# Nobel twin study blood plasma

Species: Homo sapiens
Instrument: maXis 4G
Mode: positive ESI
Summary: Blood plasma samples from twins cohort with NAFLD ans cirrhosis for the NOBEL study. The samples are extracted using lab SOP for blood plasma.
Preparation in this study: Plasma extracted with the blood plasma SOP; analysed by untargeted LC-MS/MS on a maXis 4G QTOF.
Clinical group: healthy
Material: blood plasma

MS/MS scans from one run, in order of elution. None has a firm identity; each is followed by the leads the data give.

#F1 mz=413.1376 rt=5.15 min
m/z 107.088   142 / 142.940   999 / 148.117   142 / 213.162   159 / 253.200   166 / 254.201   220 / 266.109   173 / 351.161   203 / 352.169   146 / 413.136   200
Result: Unassigned.

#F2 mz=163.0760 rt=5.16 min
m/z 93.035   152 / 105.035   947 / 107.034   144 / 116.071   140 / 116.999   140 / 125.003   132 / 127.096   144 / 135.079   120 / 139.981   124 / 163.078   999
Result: Not annotated.

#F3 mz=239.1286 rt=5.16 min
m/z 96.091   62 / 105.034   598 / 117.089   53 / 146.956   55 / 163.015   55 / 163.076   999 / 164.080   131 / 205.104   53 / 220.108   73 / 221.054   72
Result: C13H19O4+; most likely C13H18O4 as [M+H]+. No structure assigned. A better scan would help confirm this.
Candidates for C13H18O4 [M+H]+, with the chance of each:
1-(2-hydroxypropoxy)propan-2-yl benzoate, CC(O)COCC(C)OC(=O)c1ccccc1: 0.17
1-(1-hydroxypropan-2-yloxy)propan-2-yl benzoate, CC(CO)OCC(C)OC(=O)c1ccccc1: 0.08
2-(2-hydroxypropoxy)propyl benzoate, CC(O)COC(C)COC(=O)c1ccccc1: 0.08
3-(3-hydroxypropoxy)propyl benzoate, O=C(OCCCOCCCO)c1ccccc1: 0.05
2-(1-hydroxypropan-2-yloxy)propyl benzoate, CC(CO)OC(C)COC(=O)c1ccccc1: 0.04
something else: 0.58
Fragment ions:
m/z 105.034 C7H5O+
m/z 163.076 C10H11O2+ (loss of C3H8O2)

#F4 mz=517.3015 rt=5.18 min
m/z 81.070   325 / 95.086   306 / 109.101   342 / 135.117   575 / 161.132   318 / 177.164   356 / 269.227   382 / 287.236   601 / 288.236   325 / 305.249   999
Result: The ion is C26H45O10+.

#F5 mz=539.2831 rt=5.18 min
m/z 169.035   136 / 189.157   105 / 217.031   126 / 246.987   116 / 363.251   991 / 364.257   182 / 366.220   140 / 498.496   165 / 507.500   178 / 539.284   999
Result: Best ion formula, uncertain: C26H44NaO10+.
Fragment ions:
m/z 169.035 C4H9O7+
m/z 363.251 C20H36NaO4+
m/z 366.220 C24H30O3+•
m/z 539.284 C26H44NaO10+ precursor

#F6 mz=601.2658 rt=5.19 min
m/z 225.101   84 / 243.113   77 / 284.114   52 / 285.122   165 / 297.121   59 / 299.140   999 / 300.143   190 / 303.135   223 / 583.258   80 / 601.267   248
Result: C33H37N4O7+; most likely C33H36N4O7 as [M+H]+. No structure assigned. Class: Tetrapyrroles and derivatives.
Fragment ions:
m/z 284.114 C13H18NO6+
m/z 285.122 C13H19NO6+•
m/z 297.121 C12H17N4O5+
m/z 299.140 C17H19N2O3+
m/z 303.135 C16H19N2O4+
m/z 583.258 C33H35N4O6+ (loss of H2O)
m/z 601.267 C33H37N4O7+ precursor

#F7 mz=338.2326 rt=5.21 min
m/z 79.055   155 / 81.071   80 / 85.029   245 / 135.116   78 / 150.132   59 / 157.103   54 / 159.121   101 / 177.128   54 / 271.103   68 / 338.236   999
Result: Best ion formula, uncertain: C19H32NO4+.

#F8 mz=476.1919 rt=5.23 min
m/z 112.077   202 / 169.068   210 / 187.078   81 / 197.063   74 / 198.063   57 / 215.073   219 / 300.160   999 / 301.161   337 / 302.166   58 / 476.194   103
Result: Best ion formula, uncertain: C24H30NO9+.
Fragment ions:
m/z 112.077 C6H10NO+
m/z 198.063 C5H12NO7+
m/z 300.160 C18H22NO3+
m/z 476.194 C24H30NO9+ precursor

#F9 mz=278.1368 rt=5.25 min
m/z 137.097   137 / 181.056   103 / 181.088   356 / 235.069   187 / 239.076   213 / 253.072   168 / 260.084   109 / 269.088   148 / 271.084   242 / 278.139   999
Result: Best ion formula, uncertain: C13H21NNaO4+.

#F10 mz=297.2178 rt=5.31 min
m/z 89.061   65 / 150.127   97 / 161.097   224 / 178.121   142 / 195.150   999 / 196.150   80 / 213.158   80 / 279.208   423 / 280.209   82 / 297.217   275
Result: C16H29N2O3+; most likely C16H28N2O3 as [M+H]+. No structure assigned.
Fragment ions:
m/z 161.097 C11H13O+
m/z 195.150 C11H19N2O+
m/z 279.208 C16H27N2O2+ (loss of H2O)
m/z 297.217 C16H29N2O3+ precursor

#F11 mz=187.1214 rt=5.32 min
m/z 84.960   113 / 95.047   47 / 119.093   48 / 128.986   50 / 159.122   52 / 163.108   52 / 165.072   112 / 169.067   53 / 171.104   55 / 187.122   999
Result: Best ion formula, uncertain: C10H16N2Na+. This ion alone may not settle the call.

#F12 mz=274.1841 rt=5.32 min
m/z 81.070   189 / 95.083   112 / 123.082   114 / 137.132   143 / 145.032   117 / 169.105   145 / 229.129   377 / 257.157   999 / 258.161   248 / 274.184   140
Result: Best ion formula, uncertain: C14H28NO2S+. A better scan would help confirm this.

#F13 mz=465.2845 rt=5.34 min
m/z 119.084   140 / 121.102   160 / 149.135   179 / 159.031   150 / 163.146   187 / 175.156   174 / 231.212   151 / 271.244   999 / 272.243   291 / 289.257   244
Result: Best ion formula, uncertain: C26H41O7+.

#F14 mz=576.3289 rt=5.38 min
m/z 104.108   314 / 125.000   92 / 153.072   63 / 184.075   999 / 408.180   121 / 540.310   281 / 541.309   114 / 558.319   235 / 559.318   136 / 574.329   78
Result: Tentatively the lipid LPC 20:4;O2 (C28H50NO9P, [M+H]+).
Fragment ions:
m/z 104.108 C5H14NO+
m/z 125.000 C2H6O4P+
m/z 184.075 C5H15NO4P+
m/z 408.180 C17H31NO8P+
m/z 540.310 C28H47NO7P+ (loss of 2 H2O)

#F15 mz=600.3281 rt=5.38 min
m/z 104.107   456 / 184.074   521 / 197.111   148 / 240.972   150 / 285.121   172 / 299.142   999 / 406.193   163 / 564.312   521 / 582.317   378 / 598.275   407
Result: Tentatively the lipid PC 22:5;O (C30H50NO9P, [M+H]+). A better scan would help confirm this.
Fragment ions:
m/z 104.107 C5H14NO+
m/z 184.074 C5H15NO4P+
m/z 285.121 C13H19NO6+•
m/z 299.142 C15H24O4P+
m/z 406.193 C22H31O5P+•
m/z 564.312 C30H47NO7P+ (loss of 2 H2O)
